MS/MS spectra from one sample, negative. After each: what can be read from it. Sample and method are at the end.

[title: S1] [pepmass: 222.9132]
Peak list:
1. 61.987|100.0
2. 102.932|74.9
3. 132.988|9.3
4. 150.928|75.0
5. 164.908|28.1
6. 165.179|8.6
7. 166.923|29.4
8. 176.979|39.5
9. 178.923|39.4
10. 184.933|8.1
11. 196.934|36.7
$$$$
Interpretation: Likely inorganic or metal-containing ion. Elutes at 15.8 min. CE 30.

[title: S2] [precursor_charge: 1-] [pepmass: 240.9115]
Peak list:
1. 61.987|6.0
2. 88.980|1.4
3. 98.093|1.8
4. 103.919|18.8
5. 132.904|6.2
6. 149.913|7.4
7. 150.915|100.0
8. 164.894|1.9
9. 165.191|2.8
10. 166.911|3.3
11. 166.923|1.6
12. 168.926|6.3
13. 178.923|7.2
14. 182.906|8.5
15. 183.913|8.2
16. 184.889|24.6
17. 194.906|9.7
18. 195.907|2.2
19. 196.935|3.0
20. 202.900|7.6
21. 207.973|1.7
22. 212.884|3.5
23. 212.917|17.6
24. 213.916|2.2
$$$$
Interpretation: Likely inorganic or metal-containing ion. Elutes at 15.7 min. CE 30.

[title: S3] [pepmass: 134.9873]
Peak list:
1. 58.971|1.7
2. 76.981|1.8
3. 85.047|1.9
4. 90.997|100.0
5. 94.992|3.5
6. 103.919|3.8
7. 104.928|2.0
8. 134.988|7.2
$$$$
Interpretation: The ion is C2H3N2O3S-. A better scan would help confirm this. Elutes at 15.8 min. CE 30.

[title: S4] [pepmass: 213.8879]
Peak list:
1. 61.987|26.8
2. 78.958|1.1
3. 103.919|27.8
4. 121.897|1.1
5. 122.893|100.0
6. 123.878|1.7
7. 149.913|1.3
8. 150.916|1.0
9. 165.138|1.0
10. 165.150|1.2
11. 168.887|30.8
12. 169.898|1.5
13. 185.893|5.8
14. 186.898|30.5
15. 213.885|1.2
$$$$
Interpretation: Likely inorganic or metal-containing ion. Elutes at 17.7 min. CE 30.

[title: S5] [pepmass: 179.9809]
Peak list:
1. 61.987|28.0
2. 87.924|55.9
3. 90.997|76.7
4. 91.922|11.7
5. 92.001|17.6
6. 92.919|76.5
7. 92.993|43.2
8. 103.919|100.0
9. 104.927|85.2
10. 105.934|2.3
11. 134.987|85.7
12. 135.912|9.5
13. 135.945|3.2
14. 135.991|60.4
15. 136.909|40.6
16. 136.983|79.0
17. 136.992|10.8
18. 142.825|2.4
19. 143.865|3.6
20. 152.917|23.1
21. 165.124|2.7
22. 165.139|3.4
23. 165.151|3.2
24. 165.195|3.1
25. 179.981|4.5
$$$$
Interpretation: Likely inorganic or metal-containing ion. The spectrum may be mixed. Elutes at 17.2 min. CE 30.

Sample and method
Instrument: Thermo Q Exactive Orbitrap
Method: negative mode, reversed phase
Run type: pooled QC
This injection: chromatography: Reversed phase; Acquity UPLC HSS T3 (150 x 2.1mm,1.8um); material: Cultured cells
Data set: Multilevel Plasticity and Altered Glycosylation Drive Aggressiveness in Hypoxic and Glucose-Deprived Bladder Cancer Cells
